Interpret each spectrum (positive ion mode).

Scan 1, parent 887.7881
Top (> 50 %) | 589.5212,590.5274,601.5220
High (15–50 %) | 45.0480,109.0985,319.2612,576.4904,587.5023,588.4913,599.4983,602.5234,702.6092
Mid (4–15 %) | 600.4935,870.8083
Tentative composition C56H104NO6+. The selected precursor is its M+1 isotope peak. Observed at 10.4 min.

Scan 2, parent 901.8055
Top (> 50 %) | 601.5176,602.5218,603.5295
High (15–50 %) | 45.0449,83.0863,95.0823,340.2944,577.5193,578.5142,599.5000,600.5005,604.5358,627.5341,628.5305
Composition C57H106NO6+; not identified further. The selected precursor is its M+1 isotope peak. Observed at 10.7 min.

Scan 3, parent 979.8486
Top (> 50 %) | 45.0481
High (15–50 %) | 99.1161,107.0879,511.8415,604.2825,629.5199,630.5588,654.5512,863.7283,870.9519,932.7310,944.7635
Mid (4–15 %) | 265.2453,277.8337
Tentative composition C67H111O4+. Some main peaks are unassigned, so the spectrum may be mixed. Observed at 10.8 min.

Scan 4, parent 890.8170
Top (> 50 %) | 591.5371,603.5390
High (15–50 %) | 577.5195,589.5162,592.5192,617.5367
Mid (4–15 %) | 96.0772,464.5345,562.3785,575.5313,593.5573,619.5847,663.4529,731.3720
Composition C56H108NO6+; not identified further. Observed at 11.0 min.

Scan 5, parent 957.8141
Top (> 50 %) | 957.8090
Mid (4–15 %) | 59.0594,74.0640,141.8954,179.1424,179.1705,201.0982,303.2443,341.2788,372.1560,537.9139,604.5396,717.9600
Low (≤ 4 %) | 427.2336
Tentative composition C60H109O8+. Observed at 11.1 min.

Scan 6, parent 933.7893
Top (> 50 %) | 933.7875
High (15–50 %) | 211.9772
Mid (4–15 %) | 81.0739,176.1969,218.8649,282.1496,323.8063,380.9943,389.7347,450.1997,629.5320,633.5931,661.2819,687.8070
Tentative composition C59H106NaO6+. This ion alone may not settle the call. Observed at 11.2 min.

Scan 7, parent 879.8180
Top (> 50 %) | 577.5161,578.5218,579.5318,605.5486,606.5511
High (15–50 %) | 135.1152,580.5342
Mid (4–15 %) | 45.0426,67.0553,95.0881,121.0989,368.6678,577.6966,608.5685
Tentative composition C55H108NO6+. The selected precursor is its M+1 isotope peak. Observed at 11.3 min.

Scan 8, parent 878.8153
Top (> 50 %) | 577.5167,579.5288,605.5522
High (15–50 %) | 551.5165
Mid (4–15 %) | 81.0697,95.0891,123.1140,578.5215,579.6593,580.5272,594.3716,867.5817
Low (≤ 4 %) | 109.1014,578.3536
Composition C55H108NO6+; not identified further. This scan alone may not settle the call. Observed at 11.3 min.

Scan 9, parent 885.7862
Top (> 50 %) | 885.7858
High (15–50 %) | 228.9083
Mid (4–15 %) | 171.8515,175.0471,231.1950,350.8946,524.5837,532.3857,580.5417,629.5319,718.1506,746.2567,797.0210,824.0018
Tentative composition C55H106NaO6+. This ion alone may not settle the call. Observed at 11.5 min.

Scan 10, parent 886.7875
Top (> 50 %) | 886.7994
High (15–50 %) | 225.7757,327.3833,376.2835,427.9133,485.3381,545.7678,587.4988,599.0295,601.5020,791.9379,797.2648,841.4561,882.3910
Tentative composition C56H104NO6+. Observed at 11.6 min.

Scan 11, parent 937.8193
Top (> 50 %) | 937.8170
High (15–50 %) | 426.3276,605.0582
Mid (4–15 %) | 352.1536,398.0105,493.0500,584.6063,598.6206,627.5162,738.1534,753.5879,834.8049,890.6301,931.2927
Composition C59H110NaO6+; not identified further. This ion alone may not settle the call. Observed at 11.6 min.

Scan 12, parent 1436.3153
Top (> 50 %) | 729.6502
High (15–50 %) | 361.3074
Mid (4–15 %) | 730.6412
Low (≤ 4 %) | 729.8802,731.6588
Tentative composition C98H172NaO4+. This ion alone may not settle the call. Some main peaks are unassigned, so the spectrum may be mixed. Observed at 11.7 min.

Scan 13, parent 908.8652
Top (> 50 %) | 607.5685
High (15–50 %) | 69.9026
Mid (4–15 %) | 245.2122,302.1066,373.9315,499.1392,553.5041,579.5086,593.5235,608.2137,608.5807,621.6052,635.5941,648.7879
Composition C57H114NO6+; not identified further. Observed at 11.8 min.

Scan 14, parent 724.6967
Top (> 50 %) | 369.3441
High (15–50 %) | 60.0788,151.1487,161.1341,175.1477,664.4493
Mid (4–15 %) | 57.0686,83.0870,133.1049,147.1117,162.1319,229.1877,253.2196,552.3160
Composition C49H90NO2+; not identified further. Some main peaks are unassigned, so the spectrum may be mixed. Observed at 11.9 min.

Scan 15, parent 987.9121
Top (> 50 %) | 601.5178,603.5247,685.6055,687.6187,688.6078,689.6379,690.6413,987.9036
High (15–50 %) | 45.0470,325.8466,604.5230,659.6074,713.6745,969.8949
Tentative composition C67H119O4+. Some main peaks are unassigned, so the spectrum may be mixed. Observed at 11.9 min.

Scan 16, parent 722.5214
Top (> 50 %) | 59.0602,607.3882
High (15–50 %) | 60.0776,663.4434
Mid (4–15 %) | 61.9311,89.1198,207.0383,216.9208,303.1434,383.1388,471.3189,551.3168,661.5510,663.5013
Mass differences fit C3H9N to 663.4434. Formula: undetermined. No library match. Observed at 12.0 min.

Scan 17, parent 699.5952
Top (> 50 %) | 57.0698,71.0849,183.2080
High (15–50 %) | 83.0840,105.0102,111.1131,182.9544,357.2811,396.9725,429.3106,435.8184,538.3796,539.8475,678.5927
Formula: undetermined. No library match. Observed at 12.0 min.

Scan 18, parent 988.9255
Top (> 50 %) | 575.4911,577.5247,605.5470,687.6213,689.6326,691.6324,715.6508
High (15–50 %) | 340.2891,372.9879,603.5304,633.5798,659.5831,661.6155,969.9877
Composition C63H122NO6+; not identified further. Observed at 12.0 min.

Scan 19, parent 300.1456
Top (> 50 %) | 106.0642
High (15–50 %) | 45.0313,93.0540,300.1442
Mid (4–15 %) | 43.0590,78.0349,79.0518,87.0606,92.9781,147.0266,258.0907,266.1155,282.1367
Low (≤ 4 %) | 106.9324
Candidate ion formulas, none certain: C14H22NO6+ 0.41. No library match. Observed at 12.0 min.

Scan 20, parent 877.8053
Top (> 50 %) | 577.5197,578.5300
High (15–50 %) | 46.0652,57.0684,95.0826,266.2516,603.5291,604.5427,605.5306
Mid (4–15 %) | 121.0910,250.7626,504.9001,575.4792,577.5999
Composition C55H106NO6+; not identified further. The selected precursor is its M+1 isotope peak. Observed at 12.1 min.

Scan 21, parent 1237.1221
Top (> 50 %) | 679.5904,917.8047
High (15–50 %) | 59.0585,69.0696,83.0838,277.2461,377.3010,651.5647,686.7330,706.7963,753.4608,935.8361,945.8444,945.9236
Formula: undetermined. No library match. Observed at 12.1 min.

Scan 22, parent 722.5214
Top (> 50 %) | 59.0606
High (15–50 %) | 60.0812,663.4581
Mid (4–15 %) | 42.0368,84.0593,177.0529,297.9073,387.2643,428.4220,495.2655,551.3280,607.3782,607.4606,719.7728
Formula: undetermined. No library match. Observed at 12.4 min.

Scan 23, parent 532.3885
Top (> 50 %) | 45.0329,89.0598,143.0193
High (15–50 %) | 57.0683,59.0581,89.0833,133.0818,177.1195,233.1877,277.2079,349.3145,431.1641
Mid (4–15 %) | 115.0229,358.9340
Formula: undetermined. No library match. Observed at 12.4 min.

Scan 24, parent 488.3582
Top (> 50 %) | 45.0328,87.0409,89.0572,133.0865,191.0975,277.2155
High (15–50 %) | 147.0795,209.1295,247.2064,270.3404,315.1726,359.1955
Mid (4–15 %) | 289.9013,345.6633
Tentative composition C26H50NO7+. Some main peaks are unassigned, so the spectrum may be mixed. Observed at 12.5 min.

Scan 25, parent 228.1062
Top (> 50 %) | 93.0570 [C6H7N+•],106.0645 [C7H8N+]
Mid (4–15 %) | 65.0384 [C5H5+],77.0474,94.0640 [C6H8N+],150.0333,168.0462,186.0523
Low (≤ 4 %) | 51.0228,77.9651,93.1164,132.0337,186.0973,212.0603
Ion C11H18NO2S+, likely [M+H]+ of C11H17NO2S; structure open. Observed at 12.5 min.
Chance of each structure for C11H17NO2S [M+H]+: 0.13 N-(2-propan-2-ylsulfonylethyl)aniline, CC(C)S(=O)(=O)CCNc1ccccc1; 0.87 other

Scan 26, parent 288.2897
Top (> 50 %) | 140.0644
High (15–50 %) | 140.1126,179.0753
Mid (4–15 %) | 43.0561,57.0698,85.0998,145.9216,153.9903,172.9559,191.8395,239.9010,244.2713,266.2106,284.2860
Tentative composition C17H38NO2+. Some main peaks are unassigned, so the spectrum may be mixed. Observed at 13.1 min.

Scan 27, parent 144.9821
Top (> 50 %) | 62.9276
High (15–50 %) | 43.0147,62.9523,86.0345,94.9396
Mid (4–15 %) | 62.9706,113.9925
Reads as inorganic or metal-containing ion. Observed at 13.4 min.

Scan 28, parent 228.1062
Top (> 50 %) | 106.0642 [C7H8N+]
High (15–50 %) | 43.0552,73.8819,77.0406,92.0484 [C6H6N+],93.0579 [C6H7N+•],143.9283,181.0793
Mid (4–15 %) | 82.9730,86.9373,92.0826,93.0774,133.0676 [C6H13OS+],148.1165
Ion C11H18NO2S+, likely [M+H]+ of C11H17NO2S; structure open. This scan alone may not settle the call. Observed at 13.9 min.
Chance of each structure for C11H17NO2S [M+H]+: 0.11 N-(2-propan-2-ylsulfonylethyl)aniline, CC(C)S(=O)(=O)CCNc1ccccc1; 0.89 other

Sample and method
Organism: Rattus norvegicus
Method: lipidomics CSH MS/MS positive
Material: plasma
Treatment: whole grain waxy flour control
Group: pooled sample per diet group
Dataset: Metabolomics Workbench ST000343 - GNPS - Modification of metabolites by gut microbiota in response to diet
MassIVE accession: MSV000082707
